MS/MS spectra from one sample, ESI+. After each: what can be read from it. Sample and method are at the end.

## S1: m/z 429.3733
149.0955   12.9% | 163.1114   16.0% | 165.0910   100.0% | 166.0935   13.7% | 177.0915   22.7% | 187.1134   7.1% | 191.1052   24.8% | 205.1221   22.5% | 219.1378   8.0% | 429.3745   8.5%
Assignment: Likely formula C29H48O2 ([M+H]+, ion C29H49O2+). Likely class: Prenol lipids. It comes off at 594 s.
Chance of each structure for C29H48O2 [M+H]+: C=C(C)CCCC(C)CCCC(C)CCCC1(C)CCc2c(C)c(O)c(C)c(C)c2O1: 30%; C=C(C)C(CCC(C)CCCC(C)C)CCC1(C)CCc2c(C)c(O)c(C)c(C)c2O1: 3%; not listed: 67%
Fragment ions: 429.3745: C29H49O2+ (precursor); 219.1378: C14H19O2+; 205.1221: C13H17O2+; 191.1052: C12H15O2+; 187.1134: C13H15O+; 177.0915: C11H13O2+; 165.0910: C10H13O2+; 163.1114: C11H15O+; 149.0955: C10H13O+

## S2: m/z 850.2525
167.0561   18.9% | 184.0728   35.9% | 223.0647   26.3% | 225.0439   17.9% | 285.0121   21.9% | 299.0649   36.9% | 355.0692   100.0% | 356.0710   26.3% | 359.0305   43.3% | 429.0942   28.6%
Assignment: Likely siloxane background ion. It comes off at 604 s.

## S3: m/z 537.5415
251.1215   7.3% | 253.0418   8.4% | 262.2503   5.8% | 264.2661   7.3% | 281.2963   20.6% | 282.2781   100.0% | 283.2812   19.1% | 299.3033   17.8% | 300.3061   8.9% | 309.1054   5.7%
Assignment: [M+H]+ of C34H68N2O2; a weak lead is N-[2-(hexadecanoylamino)ethyl]hexadecanamide, CCCCCCCCCCCCCCCC(=O)NCCNC(=O)CCCCCCCCCCCCCCC or something close to it. Likely class: Fatty Acyls. It comes off at 607 s.
Chance of each structure for C34H68N2O2 [M+H]+: N-[2-(hexadecanoylamino)ethyl]hexadecanamide, CCCCCCCCCCCCCCCC(=O)NCCNC(=O)CCCCCCCCCCCCCCC: 67%; not listed: 33%
Fragment ions: 299.3033: C18H39N2O+; 282.2781: C18H36NO+; 281.2963: C18H37N2+; 264.2661: C18H34N+; 262.2503: C18H32N+

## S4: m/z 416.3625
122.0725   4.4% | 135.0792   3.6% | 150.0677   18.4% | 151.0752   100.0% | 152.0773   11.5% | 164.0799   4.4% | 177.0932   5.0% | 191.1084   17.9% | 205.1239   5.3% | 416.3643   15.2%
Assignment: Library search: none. Candidate ion formulas, none certain: C26H46N3O+, score 0.18. It comes off at 600 s.

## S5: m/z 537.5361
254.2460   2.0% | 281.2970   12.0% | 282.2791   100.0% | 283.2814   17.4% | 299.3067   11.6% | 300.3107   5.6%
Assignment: [M+H]+ of C34H68N2O2; a weak lead is N-[2-(hexadecanoylamino)ethyl]hexadecanamide, CCCCCCCCCCCCCCCC(=O)NCCNC(=O)CCCCCCCCCCCCCCC or something close to it. Likely class: Fatty Acyls. It comes off at 676 s.
Chance of each structure for C34H68N2O2 [M+H]+: N-[2-(hexadecanoylamino)ethyl]hexadecanamide, CCCCCCCCCCCCCCCC(=O)NCCNC(=O)CCCCCCCCCCCCCCC: 68%; not listed: 32%
Fragment ions: 299.3067: C18H39N2O+; 282.2791: C18H36NO+; 281.2970: C18H37N2+

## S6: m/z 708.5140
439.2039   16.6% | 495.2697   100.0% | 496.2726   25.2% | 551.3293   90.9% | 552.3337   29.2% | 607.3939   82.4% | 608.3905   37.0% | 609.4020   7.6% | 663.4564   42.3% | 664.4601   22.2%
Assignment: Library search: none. Candidate ion formulas, none certain: C37H75NO9P+, score 0.20. Precursor loses C2H7N to 663.4564. It comes off at 641 s.

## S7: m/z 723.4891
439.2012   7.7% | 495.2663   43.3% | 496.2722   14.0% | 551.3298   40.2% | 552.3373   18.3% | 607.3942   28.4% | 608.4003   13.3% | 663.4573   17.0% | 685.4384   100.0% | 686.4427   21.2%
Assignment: Ion formula probably C39H73NaO8P+. This ion alone may not settle the call. Much of the strong signal is not assigned to this ion. It comes off at 642 s.

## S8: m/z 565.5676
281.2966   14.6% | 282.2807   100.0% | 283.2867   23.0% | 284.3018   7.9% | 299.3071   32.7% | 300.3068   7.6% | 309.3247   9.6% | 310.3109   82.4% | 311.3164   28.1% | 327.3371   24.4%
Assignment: [M+H]+ of C36H72N2O2; probably N-[2-(hexadecanoylamino)ethyl]octadecanamide, CCCCCCCCCCCCCCCCCC(=O)NCCNC(=O)CCCCCCCCCCCCCCC or a near isomer. Likely class: Fatty Acyls. It comes off at 596 s.
Chance of each structure for C36H72N2O2 [M+H]+: N-[2-(hexadecanoylamino)ethyl]octadecanamide, CCCCCCCCCCCCCCCCCC(=O)NCCNC(=O)CCCCCCCCCCCCCCC: 73%; not listed: 27%
Fragment ions: 327.3371: C20H43N2O+; 310.3109: C20H40NO+; 309.3247: C20H41N2+; 299.3071: C18H39N2O+; 282.2807: C18H36NO+; 281.2966: C18H37N2+

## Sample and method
Source: Homo sapiens
Acquired on: maXis
Material: plasma
Dataset: S aureus infection biomarkers
Keywords: GNPS, Metabolomics, plasma, human
Repository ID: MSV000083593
